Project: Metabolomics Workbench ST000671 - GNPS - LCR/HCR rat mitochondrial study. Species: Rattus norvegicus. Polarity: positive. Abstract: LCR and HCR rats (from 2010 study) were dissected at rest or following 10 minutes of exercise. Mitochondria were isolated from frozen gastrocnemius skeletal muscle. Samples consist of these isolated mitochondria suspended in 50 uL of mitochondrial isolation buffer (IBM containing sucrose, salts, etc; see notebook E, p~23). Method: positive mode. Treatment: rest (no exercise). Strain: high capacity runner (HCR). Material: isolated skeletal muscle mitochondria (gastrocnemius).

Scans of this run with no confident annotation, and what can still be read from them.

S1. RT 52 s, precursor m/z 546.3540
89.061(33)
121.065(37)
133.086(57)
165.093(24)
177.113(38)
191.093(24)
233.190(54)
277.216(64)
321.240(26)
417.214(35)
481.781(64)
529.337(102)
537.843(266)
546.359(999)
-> Formula: undetermined. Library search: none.

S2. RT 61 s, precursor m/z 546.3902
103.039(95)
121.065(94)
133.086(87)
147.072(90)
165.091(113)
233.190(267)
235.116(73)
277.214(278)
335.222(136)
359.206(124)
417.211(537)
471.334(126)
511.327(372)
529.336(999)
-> Small ions: 133.086 C6H13O3+, 103.039 C4H7O3+. Formula: undetermined. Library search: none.

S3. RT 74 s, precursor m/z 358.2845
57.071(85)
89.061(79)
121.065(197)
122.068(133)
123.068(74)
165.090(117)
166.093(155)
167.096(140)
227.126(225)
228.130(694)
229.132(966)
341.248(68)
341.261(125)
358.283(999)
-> Small ions: 121.065 C8H9O+, 89.061 C4H9O2+. Formula: undetermined. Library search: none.

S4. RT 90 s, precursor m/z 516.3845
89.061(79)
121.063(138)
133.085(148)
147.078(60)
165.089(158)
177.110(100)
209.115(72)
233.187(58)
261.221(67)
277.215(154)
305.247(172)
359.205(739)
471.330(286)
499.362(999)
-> Losses from the precursor: NH3 to 499.362, C2H7N to 471.330. Small ions: 89.061 C4H9O2+. Tentative formulas, best first: C26H55NNaO7+, score 0.13. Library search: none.

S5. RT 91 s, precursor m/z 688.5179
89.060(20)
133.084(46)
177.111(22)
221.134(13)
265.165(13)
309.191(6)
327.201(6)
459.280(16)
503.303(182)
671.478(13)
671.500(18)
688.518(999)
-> Ion formula C34H74NO12+; adduct and structure open. This scan alone may not settle the call.

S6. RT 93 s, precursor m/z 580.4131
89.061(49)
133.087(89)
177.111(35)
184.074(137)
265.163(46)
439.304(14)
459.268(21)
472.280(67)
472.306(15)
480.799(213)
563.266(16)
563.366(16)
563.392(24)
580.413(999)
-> Small ions: 133.087 C6H13O3+, 89.061 C4H9O2+. Possible markers: 133.087 (polyethylene glycol unit), 89.061 (polyethylene glycol unit). Formula: undetermined. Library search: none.

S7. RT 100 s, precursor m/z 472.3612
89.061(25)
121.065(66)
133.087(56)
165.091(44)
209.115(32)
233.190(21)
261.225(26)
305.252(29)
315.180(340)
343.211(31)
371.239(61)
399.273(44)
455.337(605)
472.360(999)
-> Losses from the precursor: NH3 to 455.337. Small ions: 133.087 C6H13O3+, 121.065 C8H9O+. Formula: undetermined. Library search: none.

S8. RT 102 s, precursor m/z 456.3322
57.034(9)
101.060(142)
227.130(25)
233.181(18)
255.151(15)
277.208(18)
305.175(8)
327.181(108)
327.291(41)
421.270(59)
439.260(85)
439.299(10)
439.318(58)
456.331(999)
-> Losses from the precursor: C5H7NO3 to 327.291. Small ions: 101.060 C5H9O2+, 57.034 C3H5O+. Formula: undetermined. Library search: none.
